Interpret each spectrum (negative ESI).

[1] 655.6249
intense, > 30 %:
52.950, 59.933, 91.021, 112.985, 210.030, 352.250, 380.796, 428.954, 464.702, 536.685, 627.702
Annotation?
Reads as inorganic or metal-containing ion. The spectrum may be mixed. It comes off at 16.5 min. Energy setting: 30.

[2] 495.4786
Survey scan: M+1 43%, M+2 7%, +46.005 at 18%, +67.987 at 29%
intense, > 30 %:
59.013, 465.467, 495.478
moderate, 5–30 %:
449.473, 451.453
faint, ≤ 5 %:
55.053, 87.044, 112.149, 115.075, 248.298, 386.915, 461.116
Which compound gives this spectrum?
Precursor loses CH2O to 465.467, CH2O2 to 449.473. Peaks explained: 465.467 C31H61O2-, 449.473 C31H61O-, 87.044 C4H7O2-. The ion is C32H63O3-. It comes off at 16.5 min. Energy setting: 30.

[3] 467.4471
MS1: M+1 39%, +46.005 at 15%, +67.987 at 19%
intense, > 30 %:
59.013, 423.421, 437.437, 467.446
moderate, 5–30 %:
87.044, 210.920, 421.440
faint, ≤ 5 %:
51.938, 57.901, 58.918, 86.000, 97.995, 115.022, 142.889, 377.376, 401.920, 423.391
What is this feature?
Precursor loses CH2O2 to 421.440. Peaks explained: 437.437 C29H57O2-, 423.421 C28H55O2-. The ion is C30H59O3-. Likely class: Fatty Acyls. It comes off at 16.5 min. Energy setting: 30.

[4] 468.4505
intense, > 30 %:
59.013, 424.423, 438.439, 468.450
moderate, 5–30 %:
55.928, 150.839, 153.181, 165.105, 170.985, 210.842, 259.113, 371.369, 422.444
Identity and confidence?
Precursor loses CH2O to 438.439. The ion is C30H59O3-. What was isolated is the M+1 isotope of that ion. The spectrum may be mixed. It comes off at 16.5 min. Energy setting: 30.

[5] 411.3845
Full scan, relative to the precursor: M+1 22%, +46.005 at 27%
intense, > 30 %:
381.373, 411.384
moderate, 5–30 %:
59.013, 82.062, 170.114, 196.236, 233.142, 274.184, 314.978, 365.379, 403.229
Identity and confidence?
Precursor loses CH2O to 381.373, CH2O2 to 365.379. It comes off at 16.4 min. Energy setting: 30.

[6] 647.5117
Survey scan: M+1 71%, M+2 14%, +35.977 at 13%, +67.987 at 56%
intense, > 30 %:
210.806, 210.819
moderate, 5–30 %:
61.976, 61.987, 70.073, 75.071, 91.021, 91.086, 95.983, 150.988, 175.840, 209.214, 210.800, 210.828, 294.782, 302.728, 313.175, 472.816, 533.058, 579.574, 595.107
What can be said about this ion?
Reads as inorganic or metal-containing ion. It comes off at 16.5 min. Energy setting: 30.

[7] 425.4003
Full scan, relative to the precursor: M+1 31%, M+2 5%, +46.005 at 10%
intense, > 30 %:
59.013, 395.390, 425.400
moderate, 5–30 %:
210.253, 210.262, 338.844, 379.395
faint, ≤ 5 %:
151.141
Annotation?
Precursor loses CH2O to 395.390, CH2O2 to 379.395. Fragments: 395.390 C26H51O2-, 379.395 C26H51O-. The ion is C27H53O3-. It comes off at 16.5 min. Energy setting: 30.

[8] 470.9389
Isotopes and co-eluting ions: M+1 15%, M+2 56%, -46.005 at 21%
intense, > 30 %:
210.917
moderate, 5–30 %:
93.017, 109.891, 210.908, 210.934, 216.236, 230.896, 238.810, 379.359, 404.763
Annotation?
Reads as inorganic or metal-containing ion. It comes off at 16.5 min. Energy setting: 30.

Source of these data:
Mass spectrometer: Thermo Q Exactive HF-X Orbitrap
Run type: pooled QC
Method: reversed phase C30, polarity switching
Run details: chromatography: Reversed phase; Thermo Accucore C30 (150 x 2.1 mm, 2.6 µm); sec fraction: QC Pool; sample source: Plasma VLDL Fraction; material: Blood (plasma)
Project: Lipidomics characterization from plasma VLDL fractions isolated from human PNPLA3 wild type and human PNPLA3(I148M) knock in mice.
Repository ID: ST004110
